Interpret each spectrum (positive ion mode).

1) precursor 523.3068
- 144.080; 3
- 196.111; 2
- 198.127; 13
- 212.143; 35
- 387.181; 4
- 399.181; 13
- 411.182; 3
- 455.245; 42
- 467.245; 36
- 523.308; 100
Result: C33H39N4O2+; most likely C33H38N4O2 as [M+H]+. No structure assigned. RT 13.0 min.
Annotated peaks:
- 144.080 C10H10N+
- 196.111 C14H14N+
- 198.127 C14H16N+
- 212.143 C15H18N+
- 387.181 C23H23N4O2+ (C10H16 lost)
- 399.181 C24H23N4O2+ (C9H16 lost)
- 411.182 C25H23N4O2+ (C8H16 lost)
- 467.245 C29H31N4O2+ (C4H8 lost)
- 523.308 precursor
Structure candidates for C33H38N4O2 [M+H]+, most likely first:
- C=CC(C)(C)C12CC3C(=O)N4C(CC5(C(C)(C)C=C)c6ccccc6N(C)C45)C(=O)N3C1Nc1ccccc12 (34%)
- C=CC(C)(C)C12CC3C(=O)N4C(CC5(C(C)(C)C=C)c6ccccc6NC45C)C(=O)N3C1Nc1ccccc12 (12%)
- Streptoazine B, CC(C)=CCC12CC3C(=O)N4C(CC5(CC=C(C)C)c6ccccc6N(C)C45)C(=O)N3C1Nc1ccccc12 (11%)
- something else (43%)

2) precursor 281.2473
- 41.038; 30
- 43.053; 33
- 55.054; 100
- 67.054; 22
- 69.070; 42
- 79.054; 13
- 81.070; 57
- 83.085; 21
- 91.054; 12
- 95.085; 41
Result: Tentatively the lipid FA 18:2 (C18H32O2, [M+H]+). RT 12.9 min.
Annotated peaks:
- 41.038 C3H5+
- 55.054 C4H7+
- 67.054 C5H7+
- 69.070 C5H9+
- 79.054 C6H7+
- 81.070 C6H9+
- 83.085 C6H11+ (C12H22O2 lost)
- 91.054 C7H7+ (C11H26O2 lost)
- 95.085 C7H11+ (C11H22O2 lost)

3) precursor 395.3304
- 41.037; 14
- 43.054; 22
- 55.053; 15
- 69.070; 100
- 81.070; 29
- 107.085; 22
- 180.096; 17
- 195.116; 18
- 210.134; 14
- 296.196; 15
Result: Tentative composition C28H43O+. RT 12.7 min.
Annotated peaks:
- 43.054 C3H7+
- 55.053 C4H7+
- 69.070 C5H9+
- 81.070 C6H9+
- 107.085 C8H11+
- 195.116 C15H15+

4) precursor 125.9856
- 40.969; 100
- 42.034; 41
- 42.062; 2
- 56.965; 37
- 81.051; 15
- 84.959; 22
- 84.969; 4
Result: Reads as inorganic or metal-containing ion. This scan alone may not settle the call. RT 12.8 min.

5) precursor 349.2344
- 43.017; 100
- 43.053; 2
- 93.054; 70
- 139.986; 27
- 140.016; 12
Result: Tentative composition C19H34NaO4+. This ion alone may not settle the call. RT 12.9 min.
Annotated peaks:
- 43.017 C2H3O+
- 93.054 C3H9O3+

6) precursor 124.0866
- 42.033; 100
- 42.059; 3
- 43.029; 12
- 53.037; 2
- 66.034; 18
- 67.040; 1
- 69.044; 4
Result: C6H10N3+; most likely C6H9N3 as [M+H]+. No structure assigned. RT 13.2 min.
Annotated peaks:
- 42.033 C2H4N+ (C4H6N2 lost)
- 66.034 C4H4N+ (C2H6N2 lost)
- 69.044 C3H5N2+ (C3H5N lost)
Structure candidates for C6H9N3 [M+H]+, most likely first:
- 2,4,6-trimethyl-1,3,5-triazine, Cc1nc(C)nc(C)n1 (22%)
- something else (78%)

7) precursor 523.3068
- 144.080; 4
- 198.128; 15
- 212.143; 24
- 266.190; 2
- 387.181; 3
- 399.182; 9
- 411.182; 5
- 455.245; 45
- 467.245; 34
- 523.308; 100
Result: C33H39N4O2+; most likely C33H38N4O2 as [M+H]+. No structure assigned. RT 13.0 min.
Annotated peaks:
- 144.080 C10H10N+
- 198.128 C14H16N+
- 212.143 C15H18N+
- 266.190 C19H24N+
- 387.181 C23H23N4O2+ (C10H16 lost)
- 399.182 C24H23N4O2+ (C9H16 lost)
- 411.182 C25H23N4O2+ (C8H16 lost)
- 455.245 C28H31N4O2+ (C5H8 lost)
- 467.245 C29H31N4O2+ (C4H8 lost)
- 523.308 precursor
Structure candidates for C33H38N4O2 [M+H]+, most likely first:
- C=CC(C)(C)C12CC3C(=O)N4C(CC5(C(C)(C)C=C)c6ccccc6N(C)C45)C(=O)N3C1Nc1ccccc12 (34%)
- C=CC(C)(C)C12CC3C(=O)N4C(CC5(C(C)(C)C=C)c6ccccc6NC45C)C(=O)N3C1Nc1ccccc12 (12%)
- Streptoazine B, CC(C)=CCC12CC3C(=O)N4C(CC5(CC=C(C)C)c6ccccc6N(C)C45)C(=O)N3C1Nc1ccccc12 (11%)
- something else (43%)

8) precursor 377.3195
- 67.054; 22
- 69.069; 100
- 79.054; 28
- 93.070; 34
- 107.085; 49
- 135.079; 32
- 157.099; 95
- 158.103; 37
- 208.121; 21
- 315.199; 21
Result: Tentative composition C28H41+. This scan alone may not settle the call. RT 12.7 min.
Annotated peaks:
- 67.054 C5H7+
- 69.069 C5H9+
- 79.054 C6H7+
- 93.070 C7H9+
- 107.085 C8H11+

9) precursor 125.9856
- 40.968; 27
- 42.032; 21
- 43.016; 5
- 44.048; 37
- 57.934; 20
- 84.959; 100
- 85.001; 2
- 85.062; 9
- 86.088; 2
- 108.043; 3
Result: Reads as inorganic or metal-containing ion. This scan alone may not settle the call. RT 13.1 min.

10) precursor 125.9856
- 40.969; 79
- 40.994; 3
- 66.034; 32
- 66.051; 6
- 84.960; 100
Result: Reads as inorganic or metal-containing ion. RT 12.7 min.

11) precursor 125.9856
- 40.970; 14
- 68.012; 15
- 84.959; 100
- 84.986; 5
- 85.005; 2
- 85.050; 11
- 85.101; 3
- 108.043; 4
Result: Reads as inorganic or metal-containing ion. This scan alone may not settle the call. RT 13.0 min.

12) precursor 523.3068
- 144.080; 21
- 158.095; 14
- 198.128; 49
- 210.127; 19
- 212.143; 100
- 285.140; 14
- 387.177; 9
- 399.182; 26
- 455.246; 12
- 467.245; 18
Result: C33H39N4O2+; most likely C33H38N4O2 as [M+H]+. No structure assigned. RT 13.1 min.
Annotated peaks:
- 144.080 C10H10N+
- 158.095 C11H12N+
- 210.127 C15H16N+
- 212.143 C15H18N+
- 399.182 C24H23N4O2+ (C9H16 lost)
- 467.245 C29H31N4O2+ (C4H8 lost)
Structure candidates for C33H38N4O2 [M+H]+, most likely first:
- C=CC(C)(C)C12CC3C(=O)N4C(CC5(C(C)(C)C=C)c6ccccc6N(C)C45)C(=O)N3C1Nc1ccccc12 (35%)
- Streptoazine B, CC(C)=CCC12CC3C(=O)N4C(CC5(CC=C(C)C)c6ccccc6N(C)C45)C(=O)N3C1Nc1ccccc12 (6%)
- C=CC(C)(C)C12CC3C(=O)N4C(CC5(C(C)(C)C=C)c6ccccc6NC45C)C(=O)N3C1Nc1ccccc12 (5%)
- something else (54%)

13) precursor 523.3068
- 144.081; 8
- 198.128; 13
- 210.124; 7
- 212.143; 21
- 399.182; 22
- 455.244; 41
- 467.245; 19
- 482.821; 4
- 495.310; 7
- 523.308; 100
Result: C33H39N4O2+; most likely C33H38N4O2 as [M+H]+. No structure assigned. RT 13.0 min.
Annotated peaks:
- 144.081 C10H10N+
- 198.128 C14H16N+
- 210.124 C10H16N3O2+
- 212.143 C15H18N+
- 399.182 C24H23N4O2+ (C9H16 lost)
- 455.244 C28H31N4O2+ (C5H8 lost)
- 467.245 C29H31N4O2+ (C4H8 lost)
- 495.310 C32H39N4O+ (CO lost)
- 523.308 precursor
Structure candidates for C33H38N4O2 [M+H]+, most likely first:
- C=CC(C)(C)C12CC3C(=O)N4C(CC5(C(C)(C)C=C)c6ccccc6N(C)C45)C(=O)N3C1Nc1ccccc12 (34%)
- C=CC(C)(C)C12CC3C(=O)N4C(CC5(C(C)(C)C=C)c6ccccc6NC45C)C(=O)N3C1Nc1ccccc12 (12%)
- Streptoazine B, CC(C)=CCC12CC3C(=O)N4C(CC5(CC=C(C)C)c6ccccc6N(C)C45)C(=O)N3C1Nc1ccccc12 (11%)
- something else (43%)

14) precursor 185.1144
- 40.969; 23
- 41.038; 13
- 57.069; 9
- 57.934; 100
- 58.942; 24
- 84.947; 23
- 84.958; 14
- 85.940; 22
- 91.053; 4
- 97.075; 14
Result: Reads as inorganic or metal-containing ion. RT 12.6 min.

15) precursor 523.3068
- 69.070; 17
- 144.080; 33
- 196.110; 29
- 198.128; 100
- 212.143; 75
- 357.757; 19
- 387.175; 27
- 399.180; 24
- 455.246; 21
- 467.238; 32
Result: C33H39N4O2+; most likely C33H38N4O2 as [M+H]+. No structure assigned. RT 13.1 min.
Annotated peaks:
- 69.070 C5H9+
- 144.080 C10H10N+
- 198.128 C14H16N+
- 212.143 C15H18N+
- 399.180 C24H23N4O2+ (C9H16 lost)
Structure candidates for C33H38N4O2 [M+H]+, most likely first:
- C=CC(C)(C)C12CC3C(=O)N4C(CC5(C(C)(C)C=C)c6ccccc6N(C)C45)C(=O)N3C1Nc1ccccc12 (35%)
- Streptoazine B, CC(C)=CCC12CC3C(=O)N4C(CC5(CC=C(C)C)c6ccccc6N(C)C45)C(=O)N3C1Nc1ccccc12 (6%)
- C=CC(C)(C)C12CC3C(=O)N4C(CC5(C(C)(C)C=C)c6ccccc6NC45C)C(=O)N3C1Nc1ccccc12 (5%)
- something else (54%)

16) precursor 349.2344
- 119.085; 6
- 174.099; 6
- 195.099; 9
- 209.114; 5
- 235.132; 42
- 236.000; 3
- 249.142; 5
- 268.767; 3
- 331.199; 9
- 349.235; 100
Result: Tentative composition C19H34NaO4+. This ion alone may not settle the call. RT 12.9 min.

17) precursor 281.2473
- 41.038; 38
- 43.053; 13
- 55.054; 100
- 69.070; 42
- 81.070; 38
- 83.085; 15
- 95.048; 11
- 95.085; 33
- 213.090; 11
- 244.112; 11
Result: Tentatively the lipid FA 18:2 (C18H32O2, [M+H]+). RT 13.0 min.
Annotated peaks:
- 41.038 C3H5+
- 43.053 C3H7+
- 55.054 C4H7+
- 69.070 C5H9+
- 81.070 C6H9+
- 83.085 C6H11+ (C12H22O2 lost)
- 95.085 C7H11+ (C11H22O2 lost)

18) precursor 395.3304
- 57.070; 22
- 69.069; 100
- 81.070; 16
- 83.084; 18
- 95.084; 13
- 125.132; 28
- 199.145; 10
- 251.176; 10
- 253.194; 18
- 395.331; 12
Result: C28H43O+; most likely C28H42O as [M+H]+. No structure assigned. This scan alone may not settle the call. RT 12.7 min.
Annotated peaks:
- 57.070 C4H9+
- 69.069 C5H9+
- 81.070 C6H9+
- 83.084 C6H11+
- 125.132 C9H17+
- 253.194 C19H25+ (C9H18O lost)
- 395.331 precursor
Structure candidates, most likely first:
- CC(C)C(C)C=CC(C)C1CC=C2C3=C(CCC21C)C1(C)CCC(O)CC1=CC3 as [M+H]+ (26%)
- Cc1c2c(cc3c1CCC1(C)C3CCC1C(C)C=CC(C)C(C)C)CC(O)CC2 as [M+H]+ (7%)
- Cerevisterol, CC(C)C(C)C=CC(C)C1CCC2C3=CC(O)C4(O)CC(O)CCC4(C)C3CCC21C as [M+H-2H2O]+ (4%)
- something else (63%)

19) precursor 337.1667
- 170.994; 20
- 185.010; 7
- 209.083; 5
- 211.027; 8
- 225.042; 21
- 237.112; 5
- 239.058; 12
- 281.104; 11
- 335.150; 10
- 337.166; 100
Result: Tentative composition C18H26ClN2O2+. RT 12.9 min.
Annotated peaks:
- 170.994 C6H4ClN2O2+ (C12H22 lost)
- 185.010 C7H6ClN2O2+ (C11H20 lost)
- 209.083 C11H14ClN2+ (C7H12O2 lost)
- 211.027 C9H8ClN2O2+ (C9H18 lost)
- 225.042 C10H10ClN2O2+ (C8H16 lost)
- 239.058 C11H12ClN2O2+ (C7H14 lost)
- 281.104 C14H18ClN2O2+ (C4H8 lost)
- 337.166 precursor

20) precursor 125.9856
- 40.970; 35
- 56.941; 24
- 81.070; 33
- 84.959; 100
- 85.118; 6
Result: Reads as inorganic or metal-containing ion. RT 12.7 min.

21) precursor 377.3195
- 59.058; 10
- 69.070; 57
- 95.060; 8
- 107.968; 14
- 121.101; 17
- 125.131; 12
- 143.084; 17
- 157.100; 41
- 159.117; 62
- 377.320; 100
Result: Tentative composition C28H41+. This scan alone may not settle the call. RT 12.7 min.
Annotated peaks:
- 69.070 C5H9+
- 121.101 C9H13+
- 125.131 C9H17+
- 159.117 C12H15+
- 377.320 precursor

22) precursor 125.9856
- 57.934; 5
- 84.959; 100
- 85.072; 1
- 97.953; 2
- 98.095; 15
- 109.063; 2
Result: Reads as inorganic or metal-containing ion. RT 12.8 min.

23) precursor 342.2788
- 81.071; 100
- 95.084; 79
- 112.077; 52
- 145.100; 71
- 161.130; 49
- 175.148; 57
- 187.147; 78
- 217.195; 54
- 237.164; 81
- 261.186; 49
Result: Unknown. RT 13.1 min.

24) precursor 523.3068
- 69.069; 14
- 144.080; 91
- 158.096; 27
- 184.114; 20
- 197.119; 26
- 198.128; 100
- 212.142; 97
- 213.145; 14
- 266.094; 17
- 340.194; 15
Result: C33H39N4O2+; most likely C33H38N4O2 as [M+H]+. No structure assigned. RT 13.1 min.
Annotated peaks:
- 69.069 C5H9+
- 144.080 C10H10N+
- 158.096 C11H12N+
- 197.119 C14H15N+•
- 198.128 C14H16N+
- 212.142 C15H18N+
- 340.194 C24H24N2+•
Structure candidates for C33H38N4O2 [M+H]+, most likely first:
- C=CC(C)(C)C12CC3C(=O)N4C(CC5(C(C)(C)C=C)c6ccccc6NC45C)C(=O)N3C1Nc1ccccc12 (19%)
- C=CC(C)(C)C12CC3C(=O)N4C(CC5(C(C)(C)C=C)c6ccccc6N(C)C45)C(=O)N3C1Nc1ccccc12 (18%)
- Streptoazine B, CC(C)=CCC12CC3C(=O)N4C(CC5(CC=C(C)C)c6ccccc6N(C)C45)C(=O)N3C1Nc1ccccc12 (8%)
- something else (55%)

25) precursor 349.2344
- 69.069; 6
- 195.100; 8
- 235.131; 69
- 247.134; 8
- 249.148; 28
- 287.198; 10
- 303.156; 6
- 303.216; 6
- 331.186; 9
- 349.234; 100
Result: Tentative composition C19H34NaO4+. This ion alone may not settle the call. RT 12.9 min.

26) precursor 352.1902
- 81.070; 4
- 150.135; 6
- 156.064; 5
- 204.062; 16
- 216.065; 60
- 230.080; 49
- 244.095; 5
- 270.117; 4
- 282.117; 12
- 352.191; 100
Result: The ion is C22H26NO3+. This scan alone may not settle the call. RT 13.1 min.

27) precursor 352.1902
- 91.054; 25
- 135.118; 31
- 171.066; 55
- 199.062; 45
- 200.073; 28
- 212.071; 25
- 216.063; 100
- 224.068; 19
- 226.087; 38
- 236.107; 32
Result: Tentative composition C22H26NO3+. RT 12.8 min.

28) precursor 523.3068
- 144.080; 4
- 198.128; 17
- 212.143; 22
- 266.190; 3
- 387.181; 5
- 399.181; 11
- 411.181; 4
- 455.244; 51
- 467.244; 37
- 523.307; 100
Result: C33H39N4O2+; most likely C33H38N4O2 as [M+H]+. No structure assigned. RT 12.9 min.
Annotated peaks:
- 144.080 C10H10N+
- 198.128 C14H16N+
- 212.143 C15H18N+
- 266.190 C19H24N+
- 387.181 C23H23N4O2+ (C10H16 lost)
- 399.181 C24H23N4O2+ (C9H16 lost)
- 411.181 C25H23N4O2+ (C8H16 lost)
- 455.244 C28H31N4O2+ (C5H8 lost)
- 467.244 C29H31N4O2+ (C4H8 lost)
- 523.307 precursor
Structure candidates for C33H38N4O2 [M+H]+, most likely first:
- C=CC(C)(C)C12CC3C(=O)N4C(CC5(C(C)(C)C=C)c6ccccc6N(C)C45)C(=O)N3C1Nc1ccccc12 (34%)
- C=CC(C)(C)C12CC3C(=O)N4C(CC5(C(C)(C)C=C)c6ccccc6NC45C)C(=O)N3C1Nc1ccccc12 (12%)
- Streptoazine B, CC(C)=CCC12CC3C(=O)N4C(CC5(CC=C(C)C)c6ccccc6N(C)C45)C(=O)N3C1Nc1ccccc12 (11%)
- something else (43%)

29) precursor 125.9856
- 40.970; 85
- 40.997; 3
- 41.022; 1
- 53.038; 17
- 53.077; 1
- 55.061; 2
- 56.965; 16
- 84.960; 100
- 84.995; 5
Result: Reads as inorganic or metal-containing ion. RT 12.6 min.

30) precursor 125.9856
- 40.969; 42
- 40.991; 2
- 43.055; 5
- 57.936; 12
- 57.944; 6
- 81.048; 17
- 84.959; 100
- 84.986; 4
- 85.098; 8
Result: Reads as inorganic or metal-containing ion. This scan alone may not settle the call. RT 13.1 min.

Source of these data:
Organism or sample type: Aspergillus section Flavi
Instrument: Agilent Quadrupole Time-of-Flight LC/MS
Run details: medium: Czapek yeast agar (CYA); time: 7 days; extract: isopropanol:ethyl acetate (1:3) with 1% formic acid; material: agar culture plugs
Title: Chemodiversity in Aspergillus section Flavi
